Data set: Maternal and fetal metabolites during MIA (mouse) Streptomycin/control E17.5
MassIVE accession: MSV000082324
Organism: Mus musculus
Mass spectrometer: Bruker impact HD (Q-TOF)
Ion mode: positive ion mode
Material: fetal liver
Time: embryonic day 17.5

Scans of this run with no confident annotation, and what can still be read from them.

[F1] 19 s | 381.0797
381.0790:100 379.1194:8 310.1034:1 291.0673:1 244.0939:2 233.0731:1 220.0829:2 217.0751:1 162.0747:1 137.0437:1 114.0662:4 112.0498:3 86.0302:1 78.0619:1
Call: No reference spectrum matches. No formula scored well. Small ions: 112.0498 C4H6N3O+.

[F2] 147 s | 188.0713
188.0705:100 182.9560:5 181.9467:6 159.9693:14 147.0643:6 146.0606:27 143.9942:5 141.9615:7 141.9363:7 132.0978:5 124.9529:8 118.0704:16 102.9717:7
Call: The ion is C11H10NO2+.

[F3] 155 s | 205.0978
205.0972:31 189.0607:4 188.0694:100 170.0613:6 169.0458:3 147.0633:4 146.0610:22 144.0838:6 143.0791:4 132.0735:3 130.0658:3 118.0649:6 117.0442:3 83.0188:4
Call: Tentative composition C11H13N2O2+. A better scan would help confirm this.

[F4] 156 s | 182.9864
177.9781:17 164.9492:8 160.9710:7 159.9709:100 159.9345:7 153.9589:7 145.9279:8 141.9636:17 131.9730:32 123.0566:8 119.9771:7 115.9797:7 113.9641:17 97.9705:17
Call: Reads as inorganic or metal-containing ion.

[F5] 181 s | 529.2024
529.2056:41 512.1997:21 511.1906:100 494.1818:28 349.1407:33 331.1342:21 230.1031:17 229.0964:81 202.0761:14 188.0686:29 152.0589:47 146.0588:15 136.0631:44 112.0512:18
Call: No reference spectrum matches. No formula scored well. Mass differences fit H2O to 511.1906, C6H12O6 to 349.1407.

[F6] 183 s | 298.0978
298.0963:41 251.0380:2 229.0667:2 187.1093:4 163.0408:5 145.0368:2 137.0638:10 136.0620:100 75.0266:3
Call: [M+H]+ of C11H15N5O3S; best candidate, uncertain: 5'-methylthioadenosine, CSCC1OC(n2cnc3c(N)ncnc32)C(O)C1O. Class: 5'-deoxyribonucleosides.
Possible structures for C11H15N5O3S [M+H]+ (probability): 55% 5'-methylthioadenosine, CSCC1OC(n2cnc3c(N)ncnc32)C(O)C1O; 45% not listed
Peaks: m/z 298.0963 precursor; m/z 136.0620 C5H6N5+

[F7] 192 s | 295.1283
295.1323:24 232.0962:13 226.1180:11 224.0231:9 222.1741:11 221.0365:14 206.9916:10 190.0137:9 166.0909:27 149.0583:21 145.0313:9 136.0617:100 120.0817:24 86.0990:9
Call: Tentative composition C14H19N2O5+. Class: Carboxylic acids and derivatives.
Possible structures for C14H18N2O5 [M+H]+ (probability): 26% Glutamylphenylalanine, NC(CCC(=O)NC(Cc1ccccc1)C(=O)O)C(=O)O; 3% Gaburedin A, O=C(O)CCCNC(=O)NC(Cc1ccccc1)C(=O)O; 71% not listed
Peaks: m/z 232.0962 C13H14NO3+; m/z 136.0617 C4H10NO4+; m/z 120.0817 C8H10N+

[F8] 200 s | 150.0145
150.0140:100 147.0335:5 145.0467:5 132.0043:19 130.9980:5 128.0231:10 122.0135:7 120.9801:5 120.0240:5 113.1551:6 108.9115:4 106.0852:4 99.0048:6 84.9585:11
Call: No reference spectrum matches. No formula scored well. Mass differences fit H2O to 132.0043.

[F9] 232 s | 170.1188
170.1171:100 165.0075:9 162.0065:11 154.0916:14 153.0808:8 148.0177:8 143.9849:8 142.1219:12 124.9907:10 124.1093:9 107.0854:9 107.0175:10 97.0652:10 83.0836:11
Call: Tentative composition C9H16NO2+. A better scan would help confirm this.

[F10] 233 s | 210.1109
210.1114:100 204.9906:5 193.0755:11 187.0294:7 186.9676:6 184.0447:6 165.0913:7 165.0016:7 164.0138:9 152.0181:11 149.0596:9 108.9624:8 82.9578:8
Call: The ion is C9H17NNaO3+. Another ion of the same compound would help confirm this.

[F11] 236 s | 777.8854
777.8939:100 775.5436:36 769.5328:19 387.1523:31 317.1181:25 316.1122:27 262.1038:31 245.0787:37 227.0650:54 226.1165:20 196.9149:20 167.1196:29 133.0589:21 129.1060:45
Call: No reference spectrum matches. No formula scored well. Small ions: 167.1196 C9H15N2O+.

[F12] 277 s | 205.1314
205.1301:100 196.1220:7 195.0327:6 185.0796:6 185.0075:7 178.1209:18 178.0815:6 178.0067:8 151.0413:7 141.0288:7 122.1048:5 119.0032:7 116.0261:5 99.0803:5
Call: The ion is C10H18N2NaO+. Another ion of the same compound would help confirm this.

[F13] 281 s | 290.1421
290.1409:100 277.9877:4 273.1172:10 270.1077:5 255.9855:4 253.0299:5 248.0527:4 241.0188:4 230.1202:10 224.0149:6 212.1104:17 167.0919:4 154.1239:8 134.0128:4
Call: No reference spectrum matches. Candidate ion formulas, none certain: C13H24NO4S+, score 0.16. Mass differences fit NH3 to 273.1172, C2H4O2 to 230.1202. Small ions: 154.1239 C9H16NO+.

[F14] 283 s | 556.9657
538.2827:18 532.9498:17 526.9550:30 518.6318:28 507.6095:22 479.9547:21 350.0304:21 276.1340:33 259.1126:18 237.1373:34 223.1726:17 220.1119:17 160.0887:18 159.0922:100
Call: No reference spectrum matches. No formula scored well. Mass differences fit CH2O to 526.9550.

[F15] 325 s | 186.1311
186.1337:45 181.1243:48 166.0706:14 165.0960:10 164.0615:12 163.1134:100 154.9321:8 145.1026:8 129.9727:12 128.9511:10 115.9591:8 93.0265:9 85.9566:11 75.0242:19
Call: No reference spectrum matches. No formula scored well.
